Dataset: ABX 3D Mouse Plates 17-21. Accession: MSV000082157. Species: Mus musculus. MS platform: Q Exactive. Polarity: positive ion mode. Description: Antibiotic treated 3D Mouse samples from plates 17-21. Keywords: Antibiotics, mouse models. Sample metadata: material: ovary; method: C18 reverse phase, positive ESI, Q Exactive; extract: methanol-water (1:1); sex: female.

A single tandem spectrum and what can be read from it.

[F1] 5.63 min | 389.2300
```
* (67.0547,4) C5H7+
* (81.0701,2) C6H9+
* (109.1008,4) C8H13+
* (129.0550,15) C6H9O3+
* (143.0703,3) C7H11O3+
* (185.1167,4) C10H17O3+
* (187.0964,7) C9H15O4+
* (230.1485,2)
* (349.1476,8)
* (389.2300,100) precursor
```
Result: Best ion formula, uncertain: C21H34NaO5+. Another ion of the same compound would help confirm this. Estimated probability 0.74.
